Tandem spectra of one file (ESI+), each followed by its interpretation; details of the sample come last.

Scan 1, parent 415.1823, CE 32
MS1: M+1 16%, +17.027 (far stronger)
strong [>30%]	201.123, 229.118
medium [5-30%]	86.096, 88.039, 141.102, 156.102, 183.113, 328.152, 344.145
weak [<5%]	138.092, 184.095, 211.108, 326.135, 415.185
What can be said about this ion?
Ion formula probably C17H27N4O8+. (p = 0.60). RT = 4.6 min.
Peak assignments: 86.096 C5H12N+ | 88.039 C3H6NO2+ | 141.102 C7H13N2O+ | 156.102 C8H14NO2+ | 183.113 C9H15N2O2+ | 201.123 C9H17N2O3+ | 229.118 C10H17N2O4+ | 344.145 C14H22N3O7+ loss of C3H5NO | 415.185 C17H27N4O8+ precursor
Ranked candidates: CC(C)CC1NC(=O)C(CC(=O)O)NC(=O)C(C)NC(=O)C(CC(=O)O)NC1=O as [M+H]+ (in silico): 0.05 | CC(C)CC(NC(=O)C(N)CC(=O)O)C(=O)NC(CC(=O)O)C(=O)NC(C)C(=O)O as [M+H-H2O]+ (in silico): 0.03 | CC(C)CC1NC(=O)C(CC(=O)O)NC(=O)C(CC(=O)O)NC(=O)C(C)NC1=O as [M+H]+ (in silico): 0.03 | other: 0.89

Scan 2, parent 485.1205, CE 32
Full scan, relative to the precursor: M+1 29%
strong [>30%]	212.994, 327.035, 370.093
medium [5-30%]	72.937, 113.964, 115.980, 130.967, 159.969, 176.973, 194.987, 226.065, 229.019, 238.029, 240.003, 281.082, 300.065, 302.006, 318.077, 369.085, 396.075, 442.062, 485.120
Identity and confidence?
Reads as iron adduct ion (FeC13H34N2O11Cl+). (p = 0.61). RT = 4.6 min

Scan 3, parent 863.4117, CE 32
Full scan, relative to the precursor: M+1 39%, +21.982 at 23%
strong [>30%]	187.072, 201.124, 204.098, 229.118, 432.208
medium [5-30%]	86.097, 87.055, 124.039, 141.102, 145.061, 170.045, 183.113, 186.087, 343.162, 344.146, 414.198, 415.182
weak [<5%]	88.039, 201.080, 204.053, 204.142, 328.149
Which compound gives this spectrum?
Ion formula probably C34H59N10O16+. (p = 0.87). RT = 4.6 min.
Peak assignments: 86.097 C5H12N+ | 87.055 C3H7N2O+ | 124.039 C6H6NO2+ | 141.102 C7H13N2O+ | 145.061 C5H9N2O3+ | 170.045 C7H8NO4+ | 183.113 C9H15N2O2+ | 186.087 C7H12N3O3+ | 187.072 C7H11N2O4+ | 201.124 C9H17N2O3+ | 204.098 C7H14N3O4+ | 229.118 C10H17N2O4+
Ranked candidates for C17H29N5O8 [2M+H]+: CC(C)CC(NC(=O)C(N)CC(=O)O)C(=O)NC(CC(N)=O)C(=O)NC(C)C(=O)O (in silico): 0.11 | CCC(C)C(NC(=O)C(N)CC(=O)O)C(=O)NC(CC(N)=O)C(=O)NC(C)C(=O)O (in silico): 0.03 | other: 0.86

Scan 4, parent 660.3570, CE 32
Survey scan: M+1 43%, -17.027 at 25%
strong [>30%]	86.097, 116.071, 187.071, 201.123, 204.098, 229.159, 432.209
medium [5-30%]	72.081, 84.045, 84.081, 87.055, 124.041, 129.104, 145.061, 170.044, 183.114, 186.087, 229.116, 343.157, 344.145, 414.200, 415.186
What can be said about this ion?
Ion formula probably C28H50N7O11+. The call may need more than this one scan. (p = 0.81). RT = 4.6 min.
Peak assignments: 72.081 C4H10N+ | 84.045 C4H6NO+ | 84.081 C5H10N+ | 86.097 C5H12N+ | 87.055 C3H7N2O+ | 116.071 C5H10NO2+ | 145.061 C5H9N2O3+ | 170.044 C7H8NO4+ | 183.114 C9H15N2O2+ | 186.087 C7H12N3O3+ | 187.071 C7H11N2O4+ | 201.123 C9H17N2O3+ | 204.098 C7H14N3O4+ | 229.116 C8H15N5O3+• | 229.159 C16H21O+ | 432.209 C17H30N5O8+

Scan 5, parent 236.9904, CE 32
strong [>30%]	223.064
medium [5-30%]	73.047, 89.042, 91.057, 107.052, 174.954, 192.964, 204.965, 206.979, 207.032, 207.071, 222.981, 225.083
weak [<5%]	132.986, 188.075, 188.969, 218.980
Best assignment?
Reads as siloxane background ion. (p = 0.95) The spectrum may be mixed. RT = 4.6 min

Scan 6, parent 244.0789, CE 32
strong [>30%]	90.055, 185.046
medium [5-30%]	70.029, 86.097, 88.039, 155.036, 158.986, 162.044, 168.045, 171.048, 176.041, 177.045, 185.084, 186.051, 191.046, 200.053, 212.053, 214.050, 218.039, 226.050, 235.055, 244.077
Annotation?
Ion formula C8H15NNaO6+; adduct and structure open. A better scan would help confirm this. Much of the strong signal is not assigned to this ion. The spectrum may be mixed. RT = 4.6 min

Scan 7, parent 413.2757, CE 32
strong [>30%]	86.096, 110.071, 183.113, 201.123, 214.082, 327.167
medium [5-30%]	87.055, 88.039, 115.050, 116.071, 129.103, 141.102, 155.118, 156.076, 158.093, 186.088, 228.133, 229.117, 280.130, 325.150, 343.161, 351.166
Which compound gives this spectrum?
Ion formula probably C20H37N4O5+. (p = 0.51). RT = 4.6 min.
Peak assignments: 86.096 C5H12N+ | 87.055 C3H7N2O+ | 88.039 C3H6NO2+ | 110.071 C5H8N3+ | 115.050 C4H7N2O2+ | 116.071 C5H10NO2+ | 129.103 C6H13N2O+ | 141.102 C7H13N2O+ | 155.118 C8H15N2O+ | 156.076 C6H10N3O2+ | 158.093 C6H12N3O2+ | 183.113 C9H15N2O2+ | 186.088 C7H12N3O3+ | 201.123 C9H17N2O3+ | 214.082 C8H12N3O4+ | 280.130 C15H20O5+• | 327.167 C14H23N4O5+ loss of C6H14

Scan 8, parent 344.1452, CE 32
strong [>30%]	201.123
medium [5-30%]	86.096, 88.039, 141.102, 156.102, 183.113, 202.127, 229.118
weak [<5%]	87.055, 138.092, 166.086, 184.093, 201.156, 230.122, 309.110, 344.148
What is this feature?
C14H22N3O7+; most likely C14H23N3O8 as [M+H-H2O]+. No structure assigned. (p = 0.81) The spectrum may be mixed. RT = 4.6 min.
Peak assignments: 86.096 C5H12N+ | 87.055 C3H7N2O+ | 88.039 C3H6NO2+ | 141.102 C7H13N2O+ | 156.102 C8H14NO2+ | 183.113 C9H15N2O2+ | 201.123 C9H17N2O3+ | 229.118 C10H17N2O4+ | 344.148 C14H22N3O7+ precursor
Ranked candidates for C14H23N3O8 [M+H-H2O]+: Asp-Leu-Asp, CC(C)CC(NC(=O)C(N)CC(=O)O)C(=O)NC(CC(=O)O)C(=O)O: 0.19 | other: 0.81

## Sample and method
Sample origin: Homo sapiens
Acquired on: Thermo Q Exactive HF-X Orbitrap
Birth outcome: Not-live birth
Clinical group: normal semen quality
Material: seminal plasma
Sample: seminal quality: NSQ; chromatography: Reversed phase; Acquity UPLC HSS T3 C18 (100 x 2.1mm, 1.8um)
Data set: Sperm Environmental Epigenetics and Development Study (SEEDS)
